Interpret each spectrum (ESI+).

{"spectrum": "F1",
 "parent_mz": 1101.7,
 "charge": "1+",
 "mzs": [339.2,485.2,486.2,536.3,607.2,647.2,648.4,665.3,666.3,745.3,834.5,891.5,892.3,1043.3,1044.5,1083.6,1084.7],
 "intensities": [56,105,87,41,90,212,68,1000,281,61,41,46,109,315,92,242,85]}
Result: Tentatively Aureobasidin A, CCC(C)C1NC(=O)C2CCCN2C(=O)C(Cc2ccccc2)N(C)C(=O)C(Cc2ccccc2)NC(=O)C(C(C)C)N(C)C(=O)C(C(C)CC)OC(=O)C(C(C)(C)O)N(C)C(=O)C(CC(C)C)NC(=O)C(C(C)C)N(C)C1=O or a related isomer (C60H92N8O11, [M+H]+). This scan alone may not settle the call. tR 44.5 min. Collision energy 35.
Candidates for C60H92N8O11 [M+H]+, with the chance of each: 0.52 Aureobasidin A, CCC(C)C1NC(=O)C2CCCN2C(=O)C(Cc2ccccc2)N(C)C(=O)C(Cc2ccccc2)NC(=O)C(C(C)C)N(C)C(=O)C(C(C)CC)OC(=O)C(C(C)(C)O)N(C)C(=O)C(CC(C)C)NC(=O)C(C(C)C)N(C)C1=O | 0.03 CCC(C)C1OC(=O)C(C(C)(C)O)N(C)C(=O)C(CC(C)C)NC(=O)C(C(C)C)N(C)C(=O)C(CC(C)C)NC(=O)C2CCCN2C(=O)C(Cc2ccccc2)N(C)C(=O)C(Cc2ccccc2)NC(=O)C(C(C)C)N(C)C1=O | 0.45 none of these

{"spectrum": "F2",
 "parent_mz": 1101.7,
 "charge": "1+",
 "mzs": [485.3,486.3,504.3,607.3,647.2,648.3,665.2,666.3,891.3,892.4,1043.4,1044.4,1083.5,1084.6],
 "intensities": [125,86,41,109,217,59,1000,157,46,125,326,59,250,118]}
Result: Tentatively Aureobasidin A, CCC(C)C1NC(=O)C2CCCN2C(=O)C(Cc2ccccc2)N(C)C(=O)C(Cc2ccccc2)NC(=O)C(C(C)C)N(C)C(=O)C(C(C)CC)OC(=O)C(C(C)(C)O)N(C)C(=O)C(CC(C)C)NC(=O)C(C(C)C)N(C)C1=O or a related isomer (C60H92N8O11, [M+H]+). This scan alone may not settle the call. tR 44.5 min. Collision energy 35.
Candidates for C60H92N8O11 [M+H]+, with the chance of each: 0.52 Aureobasidin A, CCC(C)C1NC(=O)C2CCCN2C(=O)C(Cc2ccccc2)N(C)C(=O)C(Cc2ccccc2)NC(=O)C(C(C)C)N(C)C(=O)C(C(C)CC)OC(=O)C(C(C)(C)O)N(C)C(=O)C(CC(C)C)NC(=O)C(C(C)C)N(C)C1=O | 0.03 CCC(C)C1OC(=O)C(C(C)(C)O)N(C)C(=O)C(CC(C)C)NC(=O)C(C(C)C)N(C)C(=O)C(CC(C)C)NC(=O)C2CCCN2C(=O)C(Cc2ccccc2)N(C)C(=O)C(Cc2ccccc2)NC(=O)C(C(C)C)N(C)C1=O | 0.45 none of these

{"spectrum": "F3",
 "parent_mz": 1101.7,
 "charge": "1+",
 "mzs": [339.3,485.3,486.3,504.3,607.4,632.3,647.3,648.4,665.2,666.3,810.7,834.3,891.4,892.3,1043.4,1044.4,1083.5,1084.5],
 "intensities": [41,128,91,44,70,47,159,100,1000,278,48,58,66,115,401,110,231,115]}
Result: Tentatively Aureobasidin A, CCC(C)C1NC(=O)C2CCCN2C(=O)C(Cc2ccccc2)N(C)C(=O)C(Cc2ccccc2)NC(=O)C(C(C)C)N(C)C(=O)C(C(C)CC)OC(=O)C(C(C)(C)O)N(C)C(=O)C(CC(C)C)NC(=O)C(C(C)C)N(C)C1=O or a related isomer (C60H92N8O11, [M+H]+). This scan alone may not settle the call. tR 44.5 min. Collision energy 35.
Candidates for C60H92N8O11 [M+H]+, with the chance of each: 0.52 Aureobasidin A, CCC(C)C1NC(=O)C2CCCN2C(=O)C(Cc2ccccc2)N(C)C(=O)C(Cc2ccccc2)NC(=O)C(C(C)C)N(C)C(=O)C(C(C)CC)OC(=O)C(C(C)(C)O)N(C)C(=O)C(CC(C)C)NC(=O)C(C(C)C)N(C)C1=O | 0.03 CCC(C)C1OC(=O)C(C(C)(C)O)N(C)C(=O)C(CC(C)C)NC(=O)C(C(C)C)N(C)C(=O)C(CC(C)C)NC(=O)C2CCCN2C(=O)C(Cc2ccccc2)N(C)C(=O)C(Cc2ccccc2)NC(=O)C(C(C)C)N(C)C1=O | 0.45 none of these

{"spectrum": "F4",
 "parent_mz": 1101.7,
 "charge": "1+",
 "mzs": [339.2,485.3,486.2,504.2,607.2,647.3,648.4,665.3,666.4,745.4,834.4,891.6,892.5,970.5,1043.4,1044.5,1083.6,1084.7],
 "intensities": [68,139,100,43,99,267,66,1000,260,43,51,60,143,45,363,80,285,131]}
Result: Tentatively Aureobasidin A, CCC(C)C1NC(=O)C2CCCN2C(=O)C(Cc2ccccc2)N(C)C(=O)C(Cc2ccccc2)NC(=O)C(C(C)C)N(C)C(=O)C(C(C)CC)OC(=O)C(C(C)(C)O)N(C)C(=O)C(CC(C)C)NC(=O)C(C(C)C)N(C)C1=O or a related isomer (C60H92N8O11, [M+H]+). This scan alone may not settle the call. tR 44.6 min. Collision energy 35.
Candidates for C60H92N8O11 [M+H]+, with the chance of each: 0.52 Aureobasidin A, CCC(C)C1NC(=O)C2CCCN2C(=O)C(Cc2ccccc2)N(C)C(=O)C(Cc2ccccc2)NC(=O)C(C(C)C)N(C)C(=O)C(C(C)CC)OC(=O)C(C(C)(C)O)N(C)C(=O)C(CC(C)C)NC(=O)C(C(C)C)N(C)C1=O | 0.03 CCC(C)C1OC(=O)C(C(C)(C)O)N(C)C(=O)C(CC(C)C)NC(=O)C(C(C)C)N(C)C(=O)C(CC(C)C)NC(=O)C2CCCN2C(=O)C(Cc2ccccc2)N(C)C(=O)C(Cc2ccccc2)NC(=O)C(C(C)C)N(C)C1=O | 0.45 none of these

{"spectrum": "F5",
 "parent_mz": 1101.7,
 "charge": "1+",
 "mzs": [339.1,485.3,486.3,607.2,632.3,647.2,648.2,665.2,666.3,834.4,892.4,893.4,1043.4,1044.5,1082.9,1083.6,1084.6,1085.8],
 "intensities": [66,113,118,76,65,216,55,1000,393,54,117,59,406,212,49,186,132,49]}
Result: Tentatively Aureobasidin A, CCC(C)C1NC(=O)C2CCCN2C(=O)C(Cc2ccccc2)N(C)C(=O)C(Cc2ccccc2)NC(=O)C(C(C)C)N(C)C(=O)C(C(C)CC)OC(=O)C(C(C)(C)O)N(C)C(=O)C(CC(C)C)NC(=O)C(C(C)C)N(C)C1=O or a related isomer (C60H92N8O11, [M+H]+). This scan alone may not settle the call. tR 44.6 min. Collision energy 35.
Candidates for C60H92N8O11 [M+H]+, with the chance of each: 0.52 Aureobasidin A, CCC(C)C1NC(=O)C2CCCN2C(=O)C(Cc2ccccc2)N(C)C(=O)C(Cc2ccccc2)NC(=O)C(C(C)C)N(C)C(=O)C(C(C)CC)OC(=O)C(C(C)(C)O)N(C)C(=O)C(CC(C)C)NC(=O)C(C(C)C)N(C)C1=O | 0.03 CCC(C)C1OC(=O)C(C(C)(C)O)N(C)C(=O)C(CC(C)C)NC(=O)C(C(C)C)N(C)C(=O)C(CC(C)C)NC(=O)C2CCCN2C(=O)C(Cc2ccccc2)N(C)C(=O)C(Cc2ccccc2)NC(=O)C(C(C)C)N(C)C1=O | 0.45 none of these

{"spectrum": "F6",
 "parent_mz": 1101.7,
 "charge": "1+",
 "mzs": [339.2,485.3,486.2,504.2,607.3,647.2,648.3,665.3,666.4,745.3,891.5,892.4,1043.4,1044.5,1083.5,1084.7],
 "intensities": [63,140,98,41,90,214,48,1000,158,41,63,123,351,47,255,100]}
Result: Tentatively Aureobasidin A, CCC(C)C1NC(=O)C2CCCN2C(=O)C(Cc2ccccc2)N(C)C(=O)C(Cc2ccccc2)NC(=O)C(C(C)C)N(C)C(=O)C(C(C)CC)OC(=O)C(C(C)(C)O)N(C)C(=O)C(CC(C)C)NC(=O)C(C(C)C)N(C)C1=O or a related isomer (C60H92N8O11, [M+H]+). This scan alone may not settle the call. tR 44.6 min. Collision energy 35.
Candidates for C60H92N8O11 [M+H]+, with the chance of each: 0.52 Aureobasidin A, CCC(C)C1NC(=O)C2CCCN2C(=O)C(Cc2ccccc2)N(C)C(=O)C(Cc2ccccc2)NC(=O)C(C(C)C)N(C)C(=O)C(C(C)CC)OC(=O)C(C(C)(C)O)N(C)C(=O)C(CC(C)C)NC(=O)C(C(C)C)N(C)C1=O | 0.03 CCC(C)C1OC(=O)C(C(C)(C)O)N(C)C(=O)C(CC(C)C)NC(=O)C(C(C)C)N(C)C(=O)C(CC(C)C)NC(=O)C2CCCN2C(=O)C(Cc2ccccc2)N(C)C(=O)C(Cc2ccccc2)NC(=O)C(C(C)C)N(C)C1=O | 0.45 none of these

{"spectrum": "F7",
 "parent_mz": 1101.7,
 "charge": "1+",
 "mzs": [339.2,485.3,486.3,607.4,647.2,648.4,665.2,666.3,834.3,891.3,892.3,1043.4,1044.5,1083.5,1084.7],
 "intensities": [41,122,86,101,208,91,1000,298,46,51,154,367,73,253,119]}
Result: Tentatively Aureobasidin A, CCC(C)C1NC(=O)C2CCCN2C(=O)C(Cc2ccccc2)N(C)C(=O)C(Cc2ccccc2)NC(=O)C(C(C)C)N(C)C(=O)C(C(C)CC)OC(=O)C(C(C)(C)O)N(C)C(=O)C(CC(C)C)NC(=O)C(C(C)C)N(C)C1=O or a related isomer (C60H92N8O11, [M+H]+). This scan alone may not settle the call. tR 44.6 min. Collision energy 35.
Candidates for C60H92N8O11 [M+H]+, with the chance of each: 0.52 Aureobasidin A, CCC(C)C1NC(=O)C2CCCN2C(=O)C(Cc2ccccc2)N(C)C(=O)C(Cc2ccccc2)NC(=O)C(C(C)C)N(C)C(=O)C(C(C)CC)OC(=O)C(C(C)(C)O)N(C)C(=O)C(CC(C)C)NC(=O)C(C(C)C)N(C)C1=O | 0.03 CCC(C)C1OC(=O)C(C(C)(C)O)N(C)C(=O)C(CC(C)C)NC(=O)C(C(C)C)N(C)C(=O)C(CC(C)C)NC(=O)C2CCCN2C(=O)C(Cc2ccccc2)N(C)C(=O)C(Cc2ccccc2)NC(=O)C(C(C)C)N(C)C1=O | 0.45 none of these

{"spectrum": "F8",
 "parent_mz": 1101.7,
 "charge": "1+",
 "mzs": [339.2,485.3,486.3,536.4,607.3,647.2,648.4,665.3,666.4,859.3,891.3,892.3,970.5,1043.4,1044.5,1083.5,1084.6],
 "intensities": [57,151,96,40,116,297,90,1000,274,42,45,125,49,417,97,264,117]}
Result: Tentatively Aureobasidin A, CCC(C)C1NC(=O)C2CCCN2C(=O)C(Cc2ccccc2)N(C)C(=O)C(Cc2ccccc2)NC(=O)C(C(C)C)N(C)C(=O)C(C(C)CC)OC(=O)C(C(C)(C)O)N(C)C(=O)C(CC(C)C)NC(=O)C(C(C)C)N(C)C1=O or a related isomer (C60H92N8O11, [M+H]+). This scan alone may not settle the call. tR 44.6 min. Collision energy 35.
Candidates for C60H92N8O11 [M+H]+, with the chance of each: 0.52 Aureobasidin A, CCC(C)C1NC(=O)C2CCCN2C(=O)C(Cc2ccccc2)N(C)C(=O)C(Cc2ccccc2)NC(=O)C(C(C)C)N(C)C(=O)C(C(C)CC)OC(=O)C(C(C)(C)O)N(C)C(=O)C(CC(C)C)NC(=O)C(C(C)C)N(C)C1=O | 0.48 none of these

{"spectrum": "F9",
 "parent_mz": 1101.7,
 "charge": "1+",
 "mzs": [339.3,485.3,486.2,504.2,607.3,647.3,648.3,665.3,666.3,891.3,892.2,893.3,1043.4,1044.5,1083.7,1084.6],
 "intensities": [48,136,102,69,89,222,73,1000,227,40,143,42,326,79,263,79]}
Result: Tentatively Aureobasidin A, CCC(C)C1NC(=O)C2CCCN2C(=O)C(Cc2ccccc2)N(C)C(=O)C(Cc2ccccc2)NC(=O)C(C(C)C)N(C)C(=O)C(C(C)CC)OC(=O)C(C(C)(C)O)N(C)C(=O)C(CC(C)C)NC(=O)C(C(C)C)N(C)C1=O or a related isomer (C60H92N8O11, [M+H]+). This scan alone may not settle the call. tR 44.6 min. Collision energy 35.
Candidates for C60H92N8O11 [M+H]+, with the chance of each: 0.52 Aureobasidin A, CCC(C)C1NC(=O)C2CCCN2C(=O)C(Cc2ccccc2)N(C)C(=O)C(Cc2ccccc2)NC(=O)C(C(C)C)N(C)C(=O)C(C(C)CC)OC(=O)C(C(C)(C)O)N(C)C(=O)C(CC(C)C)NC(=O)C(C(C)C)N(C)C1=O | 0.48 none of these

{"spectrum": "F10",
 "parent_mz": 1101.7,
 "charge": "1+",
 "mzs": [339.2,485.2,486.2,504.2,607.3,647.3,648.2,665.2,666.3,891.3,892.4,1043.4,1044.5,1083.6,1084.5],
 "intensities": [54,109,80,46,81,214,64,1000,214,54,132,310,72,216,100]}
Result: Tentatively Aureobasidin A, CCC(C)C1NC(=O)C2CCCN2C(=O)C(Cc2ccccc2)N(C)C(=O)C(Cc2ccccc2)NC(=O)C(C(C)C)N(C)C(=O)C(C(C)CC)OC(=O)C(C(C)(C)O)N(C)C(=O)C(CC(C)C)NC(=O)C(C(C)C)N(C)C1=O or a related isomer (C60H92N8O11, [M+H]+). This scan alone may not settle the call. tR 44.6 min. Collision energy 35.
Candidates for C60H92N8O11 [M+H]+, with the chance of each: 0.52 Aureobasidin A, CCC(C)C1NC(=O)C2CCCN2C(=O)C(Cc2ccccc2)N(C)C(=O)C(Cc2ccccc2)NC(=O)C(C(C)C)N(C)C(=O)C(C(C)CC)OC(=O)C(C(C)(C)O)N(C)C(=O)C(CC(C)C)NC(=O)C(C(C)C)N(C)C1=O | 0.48 none of these

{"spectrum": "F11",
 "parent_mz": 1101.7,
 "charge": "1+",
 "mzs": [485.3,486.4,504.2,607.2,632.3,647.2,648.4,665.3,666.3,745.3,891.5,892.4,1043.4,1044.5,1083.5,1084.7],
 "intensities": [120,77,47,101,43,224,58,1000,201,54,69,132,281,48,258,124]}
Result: Tentatively Aureobasidin A, CCC(C)C1NC(=O)C2CCCN2C(=O)C(Cc2ccccc2)N(C)C(=O)C(Cc2ccccc2)NC(=O)C(C(C)C)N(C)C(=O)C(C(C)CC)OC(=O)C(C(C)(C)O)N(C)C(=O)C(CC(C)C)NC(=O)C(C(C)C)N(C)C1=O or a related isomer (C60H92N8O11, [M+H]+). This scan alone may not settle the call. tR 44.7 min. Collision energy 35.
Candidates for C60H92N8O11 [M+H]+, with the chance of each: 0.52 Aureobasidin A, CCC(C)C1NC(=O)C2CCCN2C(=O)C(Cc2ccccc2)N(C)C(=O)C(Cc2ccccc2)NC(=O)C(C(C)C)N(C)C(=O)C(C(C)CC)OC(=O)C(C(C)(C)O)N(C)C(=O)C(CC(C)C)NC(=O)C(C(C)C)N(C)C1=O | 0.48 none of these

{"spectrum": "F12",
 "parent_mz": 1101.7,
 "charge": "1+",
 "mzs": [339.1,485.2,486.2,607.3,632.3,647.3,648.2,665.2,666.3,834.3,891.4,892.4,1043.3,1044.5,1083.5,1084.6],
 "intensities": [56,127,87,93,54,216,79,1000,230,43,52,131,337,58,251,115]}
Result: Tentatively Aureobasidin A, CCC(C)C1NC(=O)C2CCCN2C(=O)C(Cc2ccccc2)N(C)C(=O)C(Cc2ccccc2)NC(=O)C(C(C)C)N(C)C(=O)C(C(C)CC)OC(=O)C(C(C)(C)O)N(C)C(=O)C(CC(C)C)NC(=O)C(C(C)C)N(C)C1=O or a related isomer (C60H92N8O11, [M+H]+). This scan alone may not settle the call. tR 44.7 min. Collision energy 35.
Candidates for C60H92N8O11 [M+H]+, with the chance of each: 0.52 Aureobasidin A, CCC(C)C1NC(=O)C2CCCN2C(=O)C(Cc2ccccc2)N(C)C(=O)C(Cc2ccccc2)NC(=O)C(C(C)C)N(C)C(=O)C(C(C)CC)OC(=O)C(C(C)(C)O)N(C)C(=O)C(CC(C)C)NC(=O)C(C(C)C)N(C)C1=O | 0.48 none of these

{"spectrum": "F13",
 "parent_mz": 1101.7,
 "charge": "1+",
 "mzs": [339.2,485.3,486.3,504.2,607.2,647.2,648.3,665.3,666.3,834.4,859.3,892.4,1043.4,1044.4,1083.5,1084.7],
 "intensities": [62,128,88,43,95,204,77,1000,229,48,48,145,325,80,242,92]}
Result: Tentatively Aureobasidin A, CCC(C)C1NC(=O)C2CCCN2C(=O)C(Cc2ccccc2)N(C)C(=O)C(Cc2ccccc2)NC(=O)C(C(C)C)N(C)C(=O)C(C(C)CC)OC(=O)C(C(C)(C)O)N(C)C(=O)C(CC(C)C)NC(=O)C(C(C)C)N(C)C1=O or a related isomer (C60H92N8O11, [M+H]+). This scan alone may not settle the call. tR 44.7 min. Collision energy 35.
Candidates for C60H92N8O11 [M+H]+, with the chance of each: 0.52 Aureobasidin A, CCC(C)C1NC(=O)C2CCCN2C(=O)C(Cc2ccccc2)N(C)C(=O)C(Cc2ccccc2)NC(=O)C(C(C)C)N(C)C(=O)C(C(C)CC)OC(=O)C(C(C)(C)O)N(C)C(=O)C(CC(C)C)NC(=O)C(C(C)C)N(C)C1=O | 0.48 none of these

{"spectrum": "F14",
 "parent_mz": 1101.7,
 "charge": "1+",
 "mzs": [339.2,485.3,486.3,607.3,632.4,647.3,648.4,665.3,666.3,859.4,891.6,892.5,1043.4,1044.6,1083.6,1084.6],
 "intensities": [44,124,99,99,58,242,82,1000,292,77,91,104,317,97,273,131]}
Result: Tentatively Aureobasidin A, CCC(C)C1NC(=O)C2CCCN2C(=O)C(Cc2ccccc2)N(C)C(=O)C(Cc2ccccc2)NC(=O)C(C(C)C)N(C)C(=O)C(C(C)CC)OC(=O)C(C(C)(C)O)N(C)C(=O)C(CC(C)C)NC(=O)C(C(C)C)N(C)C1=O or a related isomer (C60H92N8O11, [M+H]+). This scan alone may not settle the call. tR 44.7 min. Collision energy 35.
Candidates for C60H92N8O11 [M+H]+, with the chance of each: 0.52 Aureobasidin A, CCC(C)C1NC(=O)C2CCCN2C(=O)C(Cc2ccccc2)N(C)C(=O)C(Cc2ccccc2)NC(=O)C(C(C)C)N(C)C(=O)C(C(C)CC)OC(=O)C(C(C)(C)O)N(C)C(=O)C(CC(C)C)NC(=O)C(C(C)C)N(C)C1=O | 0.48 none of these

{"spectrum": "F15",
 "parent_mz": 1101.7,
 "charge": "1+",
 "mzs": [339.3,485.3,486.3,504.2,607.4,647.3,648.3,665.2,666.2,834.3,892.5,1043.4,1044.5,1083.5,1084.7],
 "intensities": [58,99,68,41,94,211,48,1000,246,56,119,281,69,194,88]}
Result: Tentatively Aureobasidin A, CCC(C)C1NC(=O)C2CCCN2C(=O)C(Cc2ccccc2)N(C)C(=O)C(Cc2ccccc2)NC(=O)C(C(C)C)N(C)C(=O)C(C(C)CC)OC(=O)C(C(C)(C)O)N(C)C(=O)C(CC(C)C)NC(=O)C(C(C)C)N(C)C1=O or a related isomer (C60H92N8O11, [M+H]+). This scan alone may not settle the call. tR 44.7 min. Collision energy 35.
Candidates for C60H92N8O11 [M+H]+, with the chance of each: 0.52 Aureobasidin A, CCC(C)C1NC(=O)C2CCCN2C(=O)C(Cc2ccccc2)N(C)C(=O)C(Cc2ccccc2)NC(=O)C(C(C)C)N(C)C(=O)C(C(C)CC)OC(=O)C(C(C)(C)O)N(C)C(=O)C(CC(C)C)NC(=O)C(C(C)C)N(C)C1=O | 0.48 none of these

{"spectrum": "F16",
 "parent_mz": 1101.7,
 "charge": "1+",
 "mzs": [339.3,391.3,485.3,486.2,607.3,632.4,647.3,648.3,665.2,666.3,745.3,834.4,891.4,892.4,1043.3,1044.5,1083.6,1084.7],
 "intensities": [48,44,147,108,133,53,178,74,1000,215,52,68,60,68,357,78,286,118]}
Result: Tentatively Aureobasidin A, CCC(C)C1NC(=O)C2CCCN2C(=O)C(Cc2ccccc2)N(C)C(=O)C(Cc2ccccc2)NC(=O)C(C(C)C)N(C)C(=O)C(C(C)CC)OC(=O)C(C(C)(C)O)N(C)C(=O)C(CC(C)C)NC(=O)C(C(C)C)N(C)C1=O or a related isomer (C60H92N8O11, [M+H]+). This scan alone may not settle the call. tR 44.8 min. Collision energy 35.
Candidates for C60H92N8O11 [M+H]+, with the chance of each: 0.52 Aureobasidin A, CCC(C)C1NC(=O)C2CCCN2C(=O)C(Cc2ccccc2)N(C)C(=O)C(Cc2ccccc2)NC(=O)C(C(C)C)N(C)C(=O)C(C(C)CC)OC(=O)C(C(C)(C)O)N(C)C(=O)C(CC(C)C)NC(=O)C(C(C)C)N(C)C1=O | 0.48 none of these

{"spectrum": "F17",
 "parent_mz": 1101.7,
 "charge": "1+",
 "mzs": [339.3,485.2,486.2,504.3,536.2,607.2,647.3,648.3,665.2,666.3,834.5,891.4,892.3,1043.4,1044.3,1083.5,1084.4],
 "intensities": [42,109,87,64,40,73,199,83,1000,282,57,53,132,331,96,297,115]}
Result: Tentatively Aureobasidin A, CCC(C)C1NC(=O)C2CCCN2C(=O)C(Cc2ccccc2)N(C)C(=O)C(Cc2ccccc2)NC(=O)C(C(C)C)N(C)C(=O)C(C(C)CC)OC(=O)C(C(C)(C)O)N(C)C(=O)C(CC(C)C)NC(=O)C(C(C)C)N(C)C1=O or a related isomer (C60H92N8O11, [M+H]+). This scan alone may not settle the call. tR 44.8 min. Collision energy 35.
Candidates for C60H92N8O11 [M+H]+, with the chance of each: 0.52 Aureobasidin A, CCC(C)C1NC(=O)C2CCCN2C(=O)C(Cc2ccccc2)N(C)C(=O)C(Cc2ccccc2)NC(=O)C(C(C)C)N(C)C(=O)C(C(C)CC)OC(=O)C(C(C)(C)O)N(C)C(=O)C(CC(C)C)NC(=O)C(C(C)C)N(C)C1=O | 0.48 none of these

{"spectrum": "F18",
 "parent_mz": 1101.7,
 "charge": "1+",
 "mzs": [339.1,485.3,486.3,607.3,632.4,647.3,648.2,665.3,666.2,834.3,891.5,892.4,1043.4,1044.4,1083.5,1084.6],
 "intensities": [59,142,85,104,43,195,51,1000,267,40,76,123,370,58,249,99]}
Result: Tentatively Aureobasidin A, CCC(C)C1NC(=O)C2CCCN2C(=O)C(Cc2ccccc2)N(C)C(=O)C(Cc2ccccc2)NC(=O)C(C(C)C)N(C)C(=O)C(C(C)CC)OC(=O)C(C(C)(C)O)N(C)C(=O)C(CC(C)C)NC(=O)C(C(C)C)N(C)C1=O or a related isomer (C60H92N8O11, [M+H]+). This scan alone may not settle the call. tR 44.8 min. Collision energy 35.
Candidates for C60H92N8O11 [M+H]+, with the chance of each: 0.52 Aureobasidin A, CCC(C)C1NC(=O)C2CCCN2C(=O)C(Cc2ccccc2)N(C)C(=O)C(Cc2ccccc2)NC(=O)C(C(C)C)N(C)C(=O)C(C(C)CC)OC(=O)C(C(C)(C)O)N(C)C(=O)C(CC(C)C)NC(=O)C(C(C)C)N(C)C1=O | 0.48 none of these

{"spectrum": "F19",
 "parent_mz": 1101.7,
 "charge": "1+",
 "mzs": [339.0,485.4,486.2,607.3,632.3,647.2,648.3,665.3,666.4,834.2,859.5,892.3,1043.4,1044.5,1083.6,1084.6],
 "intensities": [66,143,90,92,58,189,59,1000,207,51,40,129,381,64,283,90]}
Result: Tentatively Aureobasidin A, CCC(C)C1NC(=O)C2CCCN2C(=O)C(Cc2ccccc2)N(C)C(=O)C(Cc2ccccc2)NC(=O)C(C(C)C)N(C)C(=O)C(C(C)CC)OC(=O)C(C(C)(C)O)N(C)C(=O)C(CC(C)C)NC(=O)C(C(C)C)N(C)C1=O or a related isomer (C60H92N8O11, [M+H]+). This scan alone may not settle the call. tR 44.9 min. Collision energy 35.
Candidates for C60H92N8O11 [M+H]+, with the chance of each: 0.52 Aureobasidin A, CCC(C)C1NC(=O)C2CCCN2C(=O)C(Cc2ccccc2)N(C)C(=O)C(Cc2ccccc2)NC(=O)C(C(C)C)N(C)C(=O)C(C(C)CC)OC(=O)C(C(C)(C)O)N(C)C(=O)C(CC(C)C)NC(=O)C(C(C)C)N(C)C1=O | 0.48 none of these

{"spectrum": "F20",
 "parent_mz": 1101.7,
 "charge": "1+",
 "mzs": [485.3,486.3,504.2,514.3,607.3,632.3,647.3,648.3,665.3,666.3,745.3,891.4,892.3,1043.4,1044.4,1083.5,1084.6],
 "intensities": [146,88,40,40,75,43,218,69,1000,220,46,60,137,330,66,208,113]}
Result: Tentatively Aureobasidin A, CCC(C)C1NC(=O)C2CCCN2C(=O)C(Cc2ccccc2)N(C)C(=O)C(Cc2ccccc2)NC(=O)C(C(C)C)N(C)C(=O)C(C(C)CC)OC(=O)C(C(C)(C)O)N(C)C(=O)C(CC(C)C)NC(=O)C(C(C)C)N(C)C1=O or a related isomer (C60H92N8O11, [M+H]+). This scan alone may not settle the call. tR 44.9 min. Collision energy 35.
Candidates for C60H92N8O11 [M+H]+, with the chance of each: 0.52 Aureobasidin A, CCC(C)C1NC(=O)C2CCCN2C(=O)C(Cc2ccccc2)N(C)C(=O)C(Cc2ccccc2)NC(=O)C(C(C)C)N(C)C(=O)C(C(C)CC)OC(=O)C(C(C)(C)O)N(C)C(=O)C(CC(C)C)NC(=O)C(C(C)C)N(C)C1=O | 0.48 none of these

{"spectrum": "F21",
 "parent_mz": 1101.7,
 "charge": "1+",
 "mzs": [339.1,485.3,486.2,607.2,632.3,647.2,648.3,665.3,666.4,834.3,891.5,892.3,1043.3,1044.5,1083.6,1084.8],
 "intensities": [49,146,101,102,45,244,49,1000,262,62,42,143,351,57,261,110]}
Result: Tentatively Aureobasidin A, CCC(C)C1NC(=O)C2CCCN2C(=O)C(Cc2ccccc2)N(C)C(=O)C(Cc2ccccc2)NC(=O)C(C(C)C)N(C)C(=O)C(C(C)CC)OC(=O)C(C(C)(C)O)N(C)C(=O)C(CC(C)C)NC(=O)C(C(C)C)N(C)C1=O or a related isomer (C60H92N8O11, [M+H]+). This scan alone may not settle the call. tR 44.9 min. Collision energy 35.
Candidates for C60H92N8O11 [M+H]+, with the chance of each: 0.52 Aureobasidin A, CCC(C)C1NC(=O)C2CCCN2C(=O)C(Cc2ccccc2)N(C)C(=O)C(Cc2ccccc2)NC(=O)C(C(C)C)N(C)C(=O)C(C(C)CC)OC(=O)C(C(C)(C)O)N(C)C(=O)C(CC(C)C)NC(=O)C(C(C)C)N(C)C1=O | 0.48 none of these

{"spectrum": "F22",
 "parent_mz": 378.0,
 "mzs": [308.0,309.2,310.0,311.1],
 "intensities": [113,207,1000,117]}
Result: Reads as inorganic or metal-containing ion. This scan alone may not settle the call. tR 45.0 min. Collision energy 35.

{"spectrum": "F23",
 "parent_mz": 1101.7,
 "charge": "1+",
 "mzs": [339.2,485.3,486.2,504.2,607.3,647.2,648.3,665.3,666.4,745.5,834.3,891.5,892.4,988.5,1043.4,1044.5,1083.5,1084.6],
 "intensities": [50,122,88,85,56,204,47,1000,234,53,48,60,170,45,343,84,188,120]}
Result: Tentatively Aureobasidin A, CCC(C)C1NC(=O)C2CCCN2C(=O)C(Cc2ccccc2)N(C)C(=O)C(Cc2ccccc2)NC(=O)C(C(C)C)N(C)C(=O)C(C(C)CC)OC(=O)C(C(C)(C)O)N(C)C(=O)C(CC(C)C)NC(=O)C(C(C)C)N(C)C1=O or a related isomer (C60H92N8O11, [M+H]+). This scan alone may not settle the call. tR 45.0 min. Collision energy 35.
Candidates for C60H92N8O11 [M+H]+, with the chance of each: 0.52 Aureobasidin A, CCC(C)C1NC(=O)C2CCCN2C(=O)C(Cc2ccccc2)N(C)C(=O)C(Cc2ccccc2)NC(=O)C(C(C)C)N(C)C(=O)C(C(C)CC)OC(=O)C(C(C)(C)O)N(C)C(=O)C(CC(C)C)NC(=O)C(C(C)C)N(C)C1=O | 0.48 none of these

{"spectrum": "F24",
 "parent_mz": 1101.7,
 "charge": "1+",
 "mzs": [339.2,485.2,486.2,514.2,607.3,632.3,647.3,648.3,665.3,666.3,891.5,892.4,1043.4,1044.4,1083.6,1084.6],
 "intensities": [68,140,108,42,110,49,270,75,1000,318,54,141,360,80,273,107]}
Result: Tentatively Aureobasidin A, CCC(C)C1NC(=O)C2CCCN2C(=O)C(Cc2ccccc2)N(C)C(=O)C(Cc2ccccc2)NC(=O)C(C(C)C)N(C)C(=O)C(C(C)CC)OC(=O)C(C(C)(C)O)N(C)C(=O)C(CC(C)C)NC(=O)C(C(C)C)N(C)C1=O or a related isomer (C60H92N8O11, [M+H]+). This scan alone may not settle the call. tR 45.0 min. Collision energy 35.
Candidates for C60H92N8O11 [M+H]+, with the chance of each: 0.52 Aureobasidin A, CCC(C)C1NC(=O)C2CCCN2C(=O)C(Cc2ccccc2)N(C)C(=O)C(Cc2ccccc2)NC(=O)C(C(C)C)N(C)C(=O)C(C(C)CC)OC(=O)C(C(C)(C)O)N(C)C(=O)C(CC(C)C)NC(=O)C(C(C)C)N(C)C1=O | 0.48 none of these

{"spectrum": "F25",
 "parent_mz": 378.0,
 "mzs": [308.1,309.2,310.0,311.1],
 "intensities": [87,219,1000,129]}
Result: Reads as inorganic or metal-containing ion. This scan alone may not settle the call. tR 45.0 min. Collision energy 35.

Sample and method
Instrument: LTQ-FT (Thermo Fisher Scientific)
Sample metadata: blank injection
Project: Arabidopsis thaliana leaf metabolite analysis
